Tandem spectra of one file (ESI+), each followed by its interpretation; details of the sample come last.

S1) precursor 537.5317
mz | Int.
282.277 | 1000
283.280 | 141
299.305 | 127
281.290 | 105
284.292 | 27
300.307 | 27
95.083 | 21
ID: [M+H]+ of C34H68N2O2; a weak lead is N-[2-(hexadecanoylamino)ethyl]hexadecanamide, CCCCCCCCCCCCCCCC(=O)NCCNC(=O)CCCCCCCCCCCCCCC or something close to it. RT 10.2 min.
Annotated peaks: 282.277 C18H36NO+; 299.305 C18H39N2O+
Possible structures for C34H68N2O2 [M+H]+ (probability): N-[2-(hexadecanoylamino)ethyl]hexadecanamide, CCCCCCCCCCCCCCCC(=O)NCCNC(=O)CCCCCCCCCCCCCCC: 0.68; other: 0.32

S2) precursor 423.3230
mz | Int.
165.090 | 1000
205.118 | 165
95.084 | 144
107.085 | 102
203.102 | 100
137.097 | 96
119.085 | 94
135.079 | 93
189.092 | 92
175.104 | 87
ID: The ion is C29H43O2+. A better scan would help confirm this. RT 9.9 min.
Annotated peaks: 107.085 C8H11+; 119.085 C9H11+; 165.090 C10H13O2+

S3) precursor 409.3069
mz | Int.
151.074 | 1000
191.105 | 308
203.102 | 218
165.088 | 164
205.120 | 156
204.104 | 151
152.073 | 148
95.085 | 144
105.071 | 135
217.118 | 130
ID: C28H41O2+; most likely C28H40O2 as [M+H]+. No structure assigned. A better scan would help confirm this. RT 9.6 min.
Annotated peaks: 95.085 C7H11+; 151.074 C9H11O2+; 191.105 C12H15O2+

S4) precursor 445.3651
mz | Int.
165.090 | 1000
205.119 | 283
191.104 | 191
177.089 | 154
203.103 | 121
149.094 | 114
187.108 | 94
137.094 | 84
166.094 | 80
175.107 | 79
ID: The ion is C29H49O3+. A better scan would help confirm this. RT 9.2 min.

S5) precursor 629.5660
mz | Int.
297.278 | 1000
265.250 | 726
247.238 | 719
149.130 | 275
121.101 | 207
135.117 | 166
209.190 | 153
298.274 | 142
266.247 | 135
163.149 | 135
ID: Fragments with one fitting formula: 163.149 C12H19+, 135.117 C10H15+, 121.101 C9H13+. RT 8.4 min.

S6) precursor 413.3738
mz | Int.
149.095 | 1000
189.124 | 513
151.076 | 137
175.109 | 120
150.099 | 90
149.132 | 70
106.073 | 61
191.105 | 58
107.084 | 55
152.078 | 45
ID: Fragments with one fitting formula: 149.132 C11H17+. Candidate ion formulas, none certain: C24H49N2O3+, score 0.37. RT 8.1 min.

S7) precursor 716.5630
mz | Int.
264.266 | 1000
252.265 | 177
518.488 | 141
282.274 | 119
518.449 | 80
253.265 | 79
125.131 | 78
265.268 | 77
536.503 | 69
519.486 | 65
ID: Tentative composition C40H78NO9+. A better scan would help confirm this. RT 10.3 min.

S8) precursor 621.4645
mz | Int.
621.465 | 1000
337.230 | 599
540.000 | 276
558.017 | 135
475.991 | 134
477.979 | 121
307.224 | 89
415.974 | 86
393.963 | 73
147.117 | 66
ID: Tentative composition C35H66NaO7+. A better scan would help confirm this. Much of the strong signal is not assigned to this ion. RT 8.4 min.

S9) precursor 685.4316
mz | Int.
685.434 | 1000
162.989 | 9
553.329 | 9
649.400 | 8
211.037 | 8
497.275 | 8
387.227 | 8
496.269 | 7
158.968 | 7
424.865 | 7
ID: Tentative composition C42H63NaO4P+. Another ion of the same compound would help confirm this. RT 11.8 min.

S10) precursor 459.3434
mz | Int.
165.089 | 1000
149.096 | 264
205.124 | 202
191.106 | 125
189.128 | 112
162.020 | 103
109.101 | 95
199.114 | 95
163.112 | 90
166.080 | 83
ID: The ion is C29H47O4+. A better scan would help confirm this. RT 8.3 min.

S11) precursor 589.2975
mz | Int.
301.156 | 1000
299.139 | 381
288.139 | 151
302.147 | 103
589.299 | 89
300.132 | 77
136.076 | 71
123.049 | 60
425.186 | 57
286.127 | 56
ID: C33H41N4O6+; most likely C33H40N4O6 as [M+H]+. No structure assigned. A better scan would help confirm this. RT 9.4 min.
Annotated peaks: 136.076 C8H10NO+; 286.127 C13H20NO6+; 288.139 C20H18NO+; 299.139 C17H19N2O3+; 300.132 C16H18N3O3+; 301.156 C17H21N2O3+; 302.147 C13H22N2O6+•; 425.186 C27H25N2O3+; 589.299 C33H41N4O6+ precursor
Possible structures for C33H40N4O6 [M+H]+ (probability): CCC1=C(C)C(=Cc2[nH]c(Cc3[nH]c(C=C4NC(=O)C(CC)=C4C)c(C)c3CCC(=O)O)c(CCC(=O)O)c2C)NC1=O: 0.18; CCC1=C(C)C(=Cc2[nH]c(Cc3[nH]c(C=C4NC(=O)C(C)=C4CC)c(C)c3CCC(=O)O)c(CCC(=O)O)c2C)NC1=O: 0.14; CCC1=C(C)C(=O)N=C1Cc1[nH]c(Cc2[nH]c(CC3=NC(=O)C(C)=C3CC)c(C)c2CCC(=O)O)c(CCC(=O)O)c1C: 0.05; CCC1=C(C)C(=O)NC1=Cc1[nH]c(Cc2[nH]c(CC3=NC(=O)C(C)=C3CC)c(CCC(=O)O)c2C)c(C)c1CCC(=O)O: 0.03; other: 0.60

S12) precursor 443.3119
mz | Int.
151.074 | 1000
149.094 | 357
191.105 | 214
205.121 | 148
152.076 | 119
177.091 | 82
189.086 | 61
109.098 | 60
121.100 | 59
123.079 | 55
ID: [M+H]+ of C28H42O4; a weak lead is CC(=CCCC1(C)CCc2c(C)c(O)cc(C)c2O1)CCC=C(C)CCCC(C)C(=O)O or something close to it. Class: Prenol lipids. RT 8.0 min.
Annotated peaks: 121.100 C9H13+; 123.079 C8H11O+; 151.074 C9H11O2+; 177.091 C11H13O2+; 191.105 C12H15O2+; 205.121 C13H17O2+
Possible structures for C28H42O4 [M+H]+ (probability): CC(=CCCC1(C)CCc2c(C)c(O)cc(C)c2O1)CCC=C(C)CCCC(C)C(=O)O: 0.08; COc1cc(C)c2c(c1)CCC(C)(CCC=C(C)CCC=C(C)CCCC(C)C(=O)O)O2: 0.08; CC(=CCCC1(C)CCc2cc(O)c(C)c(C)c2O1)CCC=C(C)CCCC(C)C(=O)O (in silico): 0.07; COC(=O)C(C)CCCC(C)=CCCC(C)=CCCC1(C)CCc2cc(O)cc(C)c2O1: 0.04; other: 0.73

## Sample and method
Source: Mus musculus
Mass spectrometer: maXis
Preparation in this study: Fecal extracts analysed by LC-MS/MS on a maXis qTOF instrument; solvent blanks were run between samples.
Time: before antibiotics
Method: maXis qTOF, LC-MS/MS
Material: feces
Treatment: antibiotics (ampicillin, vancomycin, neomycin, metronidazole) and bile acid gavage
Data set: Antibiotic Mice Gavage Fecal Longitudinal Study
Keywords: Bile Acids, Gavage Mice, Fecal Longitudinal
